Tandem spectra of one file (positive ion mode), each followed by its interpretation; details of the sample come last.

{"spectrum_id": 1, "selected_ion_mz": 368.2468, "charge": "1+", "MZ": [81.070, 91.054, 93.070, 95.086, 102.128, 107.086, 109.101, 119.086, 121.102, 133.101, 135.117, 145.102, 154.017, 173.132, 288.290, 319.192, 333.279, 351.219], "rel_int": [15, 16, 16, 20, 20, 18, 16, 13, 13, 15, 13, 12, 39, 12, 100, 13, 27, 11], "assignment": ["C6H9+", "C7H7+", "C7H9+", "C7H11+", "C6H16N+", "C8H11+", "C8H13+", "C9H11+", "C9H13+", "C10H13+", "C10H15+", "C11H13+", "C3H8NO4S+", "C13H17+", "C17H38NO2+", "", "", ""]}
Call: Ion C17H38NO5S+, likely [M+H]+ of C17H37NO5S; structure open. Retention 10.1 min.

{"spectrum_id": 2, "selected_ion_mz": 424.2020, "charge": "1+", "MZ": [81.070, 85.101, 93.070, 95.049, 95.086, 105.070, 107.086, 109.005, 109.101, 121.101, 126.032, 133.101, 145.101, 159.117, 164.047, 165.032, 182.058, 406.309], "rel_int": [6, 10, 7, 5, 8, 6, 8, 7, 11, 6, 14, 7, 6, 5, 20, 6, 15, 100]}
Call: Fragments with one fitting formula: 159.117 C12H15+, 145.101 C11H13+, 133.101 C10H13+, 121.101 C9H13+, 109.101 C8H13+, 107.086 C8H11+, 105.070 C8H9+, 95.086 C7H11+, 95.049 C6H7O+, 93.070 C7H9+, 85.101 C6H13+, 81.070 C6H9+. Retention 10.1 min.

{"spectrum_id": 3, "selected_ion_mz": 501.2828, "charge": "1+", "MZ": [81.070, 93.070, 95.086, 98.984, 105.070, 107.086, 109.101, 117.055, 121.101, 123.081, 133.102, 155.011, 173.021, 184.073, 197.021, 253.048, 311.258, 329.269], "rel_int": [2, 3, 3, 9, 3, 4, 3, 100, 3, 3, 3, 13, 5, 3, 3, 9, 8, 28], "assignment": ["", "", "", "H4O4P+", "", "", "", "C5H9O3+", "", "", "", "C3H8O5P+", "C3H10O6P+", "", "", "C8H14O7P+", "C19H35O3+", "C19H37O4+"]}
Call: Tentatively the lipid LPG 16:0;O (C22H45O10P, [M+H]+). Retention 10.1 min.

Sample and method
Source given for the study: Ocean Environmental Samples
Mass spectrometer: Q Exactive
Method: Q Exactive
Project: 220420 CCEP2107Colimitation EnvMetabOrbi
Tags: Ocean
Repository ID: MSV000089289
